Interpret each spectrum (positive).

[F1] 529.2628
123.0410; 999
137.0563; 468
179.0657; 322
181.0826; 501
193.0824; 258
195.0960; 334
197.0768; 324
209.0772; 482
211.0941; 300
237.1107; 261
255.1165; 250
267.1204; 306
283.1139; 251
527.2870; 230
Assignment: No confident match or formula. It comes off at 12.0 min.

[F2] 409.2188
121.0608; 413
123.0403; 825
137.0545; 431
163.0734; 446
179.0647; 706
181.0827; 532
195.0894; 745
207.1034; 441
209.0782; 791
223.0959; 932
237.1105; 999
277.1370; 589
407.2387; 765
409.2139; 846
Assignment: Unassigned. It comes off at 10.5 min.

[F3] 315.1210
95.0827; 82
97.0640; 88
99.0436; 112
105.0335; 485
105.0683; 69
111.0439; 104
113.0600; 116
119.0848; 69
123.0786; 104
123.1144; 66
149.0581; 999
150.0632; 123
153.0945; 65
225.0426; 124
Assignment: [M+H]+ of C18H18O5; probably Diethylene glycol dibenzoate, O=C(OCCOCCOC(=O)c1ccccc1)c1ccccc1 or a near isomer. Confidence 0.84. It comes off at 6.1 min.
Possible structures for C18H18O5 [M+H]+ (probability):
- Diethylene glycol dibenzoate, O=C(OCCOCCOC(=O)c1ccccc1)c1ccccc1, p=0.42
- other, p=0.58
Peak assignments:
- 97.0640: C6H9O+
- 99.0436: C5H7O2+
- 105.0335: C7H5O+
- 105.0683: C8H9+
- 111.0439: C6H7O2+
- 119.0848: C9H11+ loss of C9H8O5
- 149.0581: C9H9O2+ loss of C9H10O3

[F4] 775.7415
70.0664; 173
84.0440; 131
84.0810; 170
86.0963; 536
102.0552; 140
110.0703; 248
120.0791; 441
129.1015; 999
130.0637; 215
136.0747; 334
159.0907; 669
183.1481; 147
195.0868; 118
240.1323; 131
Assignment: By mass alone: 159.0907 C10H11N2+, 136.0747 C8H10NO+, 129.1015 C6H13N2O+, 110.0703 C5H8N3+, 84.0440 C4H6NO+. Possible markers: 159.0907 (tryptophan immonium), 136.0747 (tyrosine immonium), 110.0703 (histidine immonium). It comes off at 5.1 min.

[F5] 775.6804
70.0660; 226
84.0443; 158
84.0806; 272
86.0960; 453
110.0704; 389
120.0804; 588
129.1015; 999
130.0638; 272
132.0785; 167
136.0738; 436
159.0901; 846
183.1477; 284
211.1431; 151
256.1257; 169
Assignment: By mass alone: 159.0901 C10H11N2+, 130.0638 C9H8N+, 129.1015 C6H13N2O+, 120.0804 C8H10N+, 110.0704 C5H8N3+, 86.0960 C5H12N+, 84.0806 C5H10N+. Possible markers: 159.0901 (tryptophan immonium), 130.0638 (indole methylene), 120.0804 (phenylalanine immonium). It comes off at 5.1 min.

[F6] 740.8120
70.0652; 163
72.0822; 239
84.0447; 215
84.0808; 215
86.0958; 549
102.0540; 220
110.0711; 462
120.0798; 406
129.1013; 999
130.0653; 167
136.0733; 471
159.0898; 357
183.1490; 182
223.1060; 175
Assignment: By mass alone: 129.1013 C6H13N2O+, 120.0798 C8H10N+, 102.0540 C4H8NO2+, 86.0958 C5H12N+. Possible markers: 120.0798 (phenylalanine immonium), 86.0958 (leucine or isoleucine immonium). It comes off at 4.9 min.

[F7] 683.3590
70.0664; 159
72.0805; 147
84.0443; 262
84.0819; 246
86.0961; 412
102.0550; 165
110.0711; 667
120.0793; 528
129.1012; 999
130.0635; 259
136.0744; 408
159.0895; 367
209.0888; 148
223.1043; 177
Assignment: By mass alone: 136.0744 C8H10NO+, 129.1012 C6H13N2O+, 86.0961 C5H12N+, 72.0805 C4H10N+. Possible markers: 136.0744 (tyrosine immonium), 86.0961 (leucine or isoleucine immonium). It comes off at 4.8 min.

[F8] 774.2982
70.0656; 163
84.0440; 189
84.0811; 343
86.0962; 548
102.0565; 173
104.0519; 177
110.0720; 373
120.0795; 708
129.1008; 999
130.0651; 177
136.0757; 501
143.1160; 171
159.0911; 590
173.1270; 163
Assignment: By mass alone: 173.1270 C8H17N2O2+, 120.0795 C8H10N+, 86.0962 C5H12N+, 84.0440 C4H6NO+. Possible markers: 120.0795 (phenylalanine immonium), 86.0962 (leucine or isoleucine immonium), 84.0440 (glutamate or glutamine fragment). It comes off at 5.0 min.

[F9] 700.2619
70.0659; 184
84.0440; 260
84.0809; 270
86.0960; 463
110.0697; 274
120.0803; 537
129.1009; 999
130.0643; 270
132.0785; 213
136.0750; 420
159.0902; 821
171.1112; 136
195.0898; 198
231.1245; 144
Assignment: By mass alone: 171.1112 C8H15N2O2+, 159.0902 C10H11N2+, 136.0750 C8H10NO+, 130.0643 C9H8N+, 129.1009 C6H13N2O+, 120.0803 C8H10N+, 86.0960 C5H12N+, 84.0440 C4H6NO+. Possible markers: 159.0902 (tryptophan immonium), 136.0750 (tyrosine immonium), 130.0643 (indole methylene). It comes off at 5.0 min.

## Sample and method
MS platform: maXis
Sample metadata: run type: blank
Data set: Rat Pelvic Floor Muscles Test Dataset Upload 2
